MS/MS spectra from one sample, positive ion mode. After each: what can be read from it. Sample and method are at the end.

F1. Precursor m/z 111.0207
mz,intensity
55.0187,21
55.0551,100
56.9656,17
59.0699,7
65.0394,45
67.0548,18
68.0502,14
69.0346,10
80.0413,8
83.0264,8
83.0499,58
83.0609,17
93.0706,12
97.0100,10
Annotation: Small ions: 55.0187 C3H3O+. No formula scored well. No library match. tR 0.5 min.

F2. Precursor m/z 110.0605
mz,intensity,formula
51.0215,2,
55.0550,4,C4H7+ loss of C2HNO
61.0586,2,
68.0502,4,C4H6N+ loss of C2H2O
68.9640,3,
72.9379,3,
82.0659,15,C5H8N+ loss of CO
87.0048,2,
90.9610,3,
105.0035,3,
110.0604,100,C6H8NO+ precursor
Annotation: The ion is C6H8NO+. This scan alone may not settle the call. Estimated probability 0.98. tR 0.6 min.

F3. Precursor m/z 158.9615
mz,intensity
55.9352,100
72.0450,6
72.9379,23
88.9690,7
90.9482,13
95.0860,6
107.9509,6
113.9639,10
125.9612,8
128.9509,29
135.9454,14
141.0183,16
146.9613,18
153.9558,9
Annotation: Likely inorganic or metal-containing ion. Estimated probability 0.80. tR 0.6 min.

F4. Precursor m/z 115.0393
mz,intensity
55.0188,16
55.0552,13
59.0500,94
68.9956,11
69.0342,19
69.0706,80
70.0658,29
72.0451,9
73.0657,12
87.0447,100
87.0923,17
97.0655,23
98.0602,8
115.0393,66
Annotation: Neutral losses: CO to 87.0447, CH2O2 to 69.0342, C2H4O2 to 55.0188. Small ions: 87.0447 C4H7O2+, 69.0342 C4H5O+, 59.0500 C3H7O+, 55.0552 C4H7+, 55.0188 C3H3O+. No formula scored well. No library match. tR 0.5 min.

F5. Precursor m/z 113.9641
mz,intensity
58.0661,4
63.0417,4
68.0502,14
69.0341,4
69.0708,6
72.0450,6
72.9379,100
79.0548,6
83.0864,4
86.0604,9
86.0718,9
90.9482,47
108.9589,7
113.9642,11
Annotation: Likely iron adduct ion: FeC2H4NO+. Estimated probability 0.97. tR 0.6 min.

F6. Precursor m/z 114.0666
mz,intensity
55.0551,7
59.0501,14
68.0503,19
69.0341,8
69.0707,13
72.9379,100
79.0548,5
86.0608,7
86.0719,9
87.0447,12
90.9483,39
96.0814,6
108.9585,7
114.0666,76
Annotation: Best ion formula, uncertain: C4H8N3O+. tR 0.5 min.

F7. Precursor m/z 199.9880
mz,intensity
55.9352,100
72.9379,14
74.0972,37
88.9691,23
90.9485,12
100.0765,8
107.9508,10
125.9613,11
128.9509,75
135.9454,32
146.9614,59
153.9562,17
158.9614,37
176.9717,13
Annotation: Likely inorganic or metal-containing ion. Estimated probability 0.80. tR 0.6 min.

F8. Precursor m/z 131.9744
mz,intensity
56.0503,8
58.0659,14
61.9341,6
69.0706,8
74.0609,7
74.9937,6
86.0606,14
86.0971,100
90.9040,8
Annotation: No formula scored well. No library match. tR 0.5 min.

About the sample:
Sample origin: Mus musculus domesticus
Acquired on: Q Exactive
Material: serum
Dataset: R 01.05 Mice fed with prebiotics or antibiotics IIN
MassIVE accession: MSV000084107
